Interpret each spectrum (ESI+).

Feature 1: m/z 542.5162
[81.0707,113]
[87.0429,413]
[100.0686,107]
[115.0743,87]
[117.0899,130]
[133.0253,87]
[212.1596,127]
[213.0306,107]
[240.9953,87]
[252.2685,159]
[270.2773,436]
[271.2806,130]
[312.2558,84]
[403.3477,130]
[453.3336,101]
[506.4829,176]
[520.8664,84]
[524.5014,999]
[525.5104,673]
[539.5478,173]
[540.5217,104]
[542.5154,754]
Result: Tentatively the lipid Cer 33:0;O3 (C33H67NO4, [M+H]+). Estimated probability 0.52. Elutes at 9.4 min.
Peak assignments: 542.5154 = C33H68NO4+ precursor; 524.5014 = C33H66NO3+ (H2O lost); 270.2773 = C17H36NO+; 252.2685 = C17H34N+; 117.0899 = C6H13O2+; 115.0743 = C6H11O2+; 87.0429 = C4H7O2+; 81.0707 = C6H9+

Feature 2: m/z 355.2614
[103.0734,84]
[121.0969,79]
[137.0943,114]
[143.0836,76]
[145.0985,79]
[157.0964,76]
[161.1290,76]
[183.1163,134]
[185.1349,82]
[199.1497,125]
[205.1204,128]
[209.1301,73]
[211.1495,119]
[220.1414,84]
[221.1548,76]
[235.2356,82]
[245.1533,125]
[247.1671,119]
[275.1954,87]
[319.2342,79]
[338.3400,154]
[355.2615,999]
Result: Composition C24H35O2+; not identified further. This scan alone may not settle the call. Elutes at 9.4 min.

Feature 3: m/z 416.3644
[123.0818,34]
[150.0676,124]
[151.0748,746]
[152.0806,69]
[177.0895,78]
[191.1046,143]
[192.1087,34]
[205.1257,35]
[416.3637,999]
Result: Candidate ion formulas, none certain: C26H46N3O+ (55% of fragment height). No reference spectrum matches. Elutes at 9.4 min.

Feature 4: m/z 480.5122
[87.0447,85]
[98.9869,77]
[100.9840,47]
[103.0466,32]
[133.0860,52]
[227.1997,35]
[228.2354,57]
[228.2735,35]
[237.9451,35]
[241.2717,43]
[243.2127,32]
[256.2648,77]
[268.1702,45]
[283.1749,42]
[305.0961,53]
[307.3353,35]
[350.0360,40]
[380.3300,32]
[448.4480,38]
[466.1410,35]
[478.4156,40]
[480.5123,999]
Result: Tentative composition C32H66NO+. This scan alone may not settle the call. Elutes at 9.5 min.

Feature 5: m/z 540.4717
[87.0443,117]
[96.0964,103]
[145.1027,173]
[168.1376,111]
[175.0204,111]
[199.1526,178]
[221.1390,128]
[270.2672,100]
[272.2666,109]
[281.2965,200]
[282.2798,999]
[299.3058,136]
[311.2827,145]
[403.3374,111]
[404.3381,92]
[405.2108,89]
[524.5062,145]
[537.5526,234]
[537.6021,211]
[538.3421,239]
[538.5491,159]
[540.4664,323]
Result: Tentative composition C34H63NNaO2+. Another ion of the same compound would help confirm this. Much of the strong signal is not assigned to this ion. Elutes at 9.5 min.

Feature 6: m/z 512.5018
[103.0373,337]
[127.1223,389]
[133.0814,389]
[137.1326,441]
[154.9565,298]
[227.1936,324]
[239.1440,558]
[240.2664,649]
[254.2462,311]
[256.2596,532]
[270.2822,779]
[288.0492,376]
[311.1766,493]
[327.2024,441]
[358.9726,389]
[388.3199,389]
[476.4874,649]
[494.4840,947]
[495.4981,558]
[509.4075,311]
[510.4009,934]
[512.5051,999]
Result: Composition C32H66NO3+; not identified further. This scan alone may not settle the call. Much of the strong signal is not assigned to this ion. Elutes at 9.5 min.

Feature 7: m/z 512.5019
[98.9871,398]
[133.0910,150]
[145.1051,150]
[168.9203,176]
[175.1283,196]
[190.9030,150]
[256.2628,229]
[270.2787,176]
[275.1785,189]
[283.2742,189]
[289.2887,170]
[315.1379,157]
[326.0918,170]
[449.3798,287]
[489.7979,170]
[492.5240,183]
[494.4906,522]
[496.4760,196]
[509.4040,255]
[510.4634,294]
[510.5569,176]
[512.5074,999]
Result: Tentatively the lipid Cer 32:0;O2 (C32H65NO3, [M+H]+). Much of the strong signal is not assigned to this ion. Elutes at 9.5 min.

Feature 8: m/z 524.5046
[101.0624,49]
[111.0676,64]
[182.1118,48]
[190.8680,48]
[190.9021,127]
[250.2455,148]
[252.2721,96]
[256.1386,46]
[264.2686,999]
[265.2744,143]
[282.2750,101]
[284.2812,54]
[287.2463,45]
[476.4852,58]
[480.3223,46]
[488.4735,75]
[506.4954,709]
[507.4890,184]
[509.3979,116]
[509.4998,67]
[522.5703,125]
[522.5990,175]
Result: C33H66NO3+; most likely C33H65NO3 as [M+H]+. No structure assigned. Estimated probability 0.98. Elutes at 9.6 min.
Peak assignments: 506.4954 = C33H64NO2+ (H2O lost); 476.4852 = C32H62NO+ (CH4O2 lost); 264.2686 = C18H34N+

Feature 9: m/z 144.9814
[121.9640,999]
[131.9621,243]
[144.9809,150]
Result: Reads as inorganic or metal-containing ion. Estimated probability 0.80. Elutes at 9.6 min.

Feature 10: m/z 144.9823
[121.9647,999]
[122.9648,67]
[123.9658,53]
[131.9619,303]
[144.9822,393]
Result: Reads as inorganic or metal-containing ion. Estimated probability 0.80. Elutes at 9.7 min.

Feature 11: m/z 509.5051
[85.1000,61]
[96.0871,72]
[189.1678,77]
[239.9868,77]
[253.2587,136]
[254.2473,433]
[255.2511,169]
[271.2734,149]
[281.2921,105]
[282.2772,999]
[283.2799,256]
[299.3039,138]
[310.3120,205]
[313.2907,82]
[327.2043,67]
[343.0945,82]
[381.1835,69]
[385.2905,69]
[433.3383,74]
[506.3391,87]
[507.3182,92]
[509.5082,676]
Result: Small ions: 85.1000 C6H13+. Candidate ion formulas, none certain: C32H65N2O2+ (42% of fragment height). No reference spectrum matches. Elutes at 9.7 min.

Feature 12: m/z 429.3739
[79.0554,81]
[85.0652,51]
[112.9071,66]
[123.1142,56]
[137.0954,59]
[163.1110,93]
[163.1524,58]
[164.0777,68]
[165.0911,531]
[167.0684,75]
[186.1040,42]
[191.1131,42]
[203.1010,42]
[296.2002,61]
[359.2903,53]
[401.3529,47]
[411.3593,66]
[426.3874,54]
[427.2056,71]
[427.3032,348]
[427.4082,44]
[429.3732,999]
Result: Tentative composition C29H49O2+. Elutes at 9.7 min.

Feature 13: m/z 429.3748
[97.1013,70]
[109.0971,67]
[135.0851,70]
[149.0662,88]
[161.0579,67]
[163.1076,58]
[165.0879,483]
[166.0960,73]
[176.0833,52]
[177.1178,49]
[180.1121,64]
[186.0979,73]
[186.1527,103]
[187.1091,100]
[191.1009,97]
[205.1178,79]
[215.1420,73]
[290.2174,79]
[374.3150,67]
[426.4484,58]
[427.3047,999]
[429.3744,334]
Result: Composition C29H49O2+; not identified further. This scan alone may not settle the call. Much of the strong signal is not assigned to this ion. Elutes at 9.7 min.

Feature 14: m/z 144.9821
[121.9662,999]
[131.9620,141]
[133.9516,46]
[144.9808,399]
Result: Tentative composition C5H2N2NaS+. This scan alone may not settle the call. Much of the strong signal is not assigned to this ion. Elutes at 9.7 min.

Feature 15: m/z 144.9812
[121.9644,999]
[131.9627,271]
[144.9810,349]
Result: Reads as inorganic or metal-containing ion. Estimated probability 0.80. Elutes at 9.8 min.

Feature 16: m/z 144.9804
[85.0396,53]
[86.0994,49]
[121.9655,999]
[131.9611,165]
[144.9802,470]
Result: Tentative composition C2H7ClO3P+. This scan alone may not settle the call. Much of the strong signal is not assigned to this ion. Elutes at 9.8 min.

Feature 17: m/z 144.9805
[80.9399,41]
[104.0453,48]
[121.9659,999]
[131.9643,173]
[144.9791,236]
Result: Reads as inorganic or metal-containing ion. Estimated probability 0.80. Elutes at 9.8 min.

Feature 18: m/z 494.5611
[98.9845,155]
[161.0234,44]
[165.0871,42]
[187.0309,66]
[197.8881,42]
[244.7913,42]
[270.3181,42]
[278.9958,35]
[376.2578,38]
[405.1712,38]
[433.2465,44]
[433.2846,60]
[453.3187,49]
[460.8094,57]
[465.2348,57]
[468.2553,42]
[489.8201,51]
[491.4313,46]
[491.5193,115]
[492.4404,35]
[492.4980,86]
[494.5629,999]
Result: Tentative composition C34H72N+. This scan alone may not settle the call. Elutes at 9.9 min.

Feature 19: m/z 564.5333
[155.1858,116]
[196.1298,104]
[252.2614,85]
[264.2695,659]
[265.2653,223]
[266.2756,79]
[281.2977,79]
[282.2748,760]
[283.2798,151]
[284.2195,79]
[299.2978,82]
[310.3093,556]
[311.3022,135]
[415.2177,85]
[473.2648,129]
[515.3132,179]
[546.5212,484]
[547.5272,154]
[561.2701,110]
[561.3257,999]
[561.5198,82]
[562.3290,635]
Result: Composition C36H70NO3+; not identified further. This scan alone may not settle the call. Much of the strong signal is not assigned to this ion. Elutes at 9.9 min.

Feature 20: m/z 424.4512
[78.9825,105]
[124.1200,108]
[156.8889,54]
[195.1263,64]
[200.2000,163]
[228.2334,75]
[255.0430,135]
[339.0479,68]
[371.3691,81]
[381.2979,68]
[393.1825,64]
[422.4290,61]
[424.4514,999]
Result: Tentative composition C28H58NO+. Elutes at 9.9 min.

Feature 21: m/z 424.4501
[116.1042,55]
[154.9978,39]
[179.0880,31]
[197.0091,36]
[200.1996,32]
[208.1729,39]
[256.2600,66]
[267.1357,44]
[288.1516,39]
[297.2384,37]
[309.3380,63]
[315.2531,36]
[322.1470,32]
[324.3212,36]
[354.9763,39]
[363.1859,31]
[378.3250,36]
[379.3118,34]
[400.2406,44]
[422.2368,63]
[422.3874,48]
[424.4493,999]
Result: Tentative composition C28H58NO+. This scan alone may not settle the call. Elutes at 10.0 min.

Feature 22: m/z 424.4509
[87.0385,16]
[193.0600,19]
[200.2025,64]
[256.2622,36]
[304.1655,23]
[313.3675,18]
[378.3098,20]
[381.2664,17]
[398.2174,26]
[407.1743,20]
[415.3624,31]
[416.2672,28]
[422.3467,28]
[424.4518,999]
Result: Tentative composition C28H58NO+. Elutes at 10.0 min.

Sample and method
Sample origin: Homo sapiens
MS platform: maXis impact HD
Material: stool (fecal swab)
Extract: 90% ethanol-water
Method: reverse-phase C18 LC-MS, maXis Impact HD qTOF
Dataset: American Gut Phase 1 - Metabolomics
Tags: human, stool, fecal, metabolome
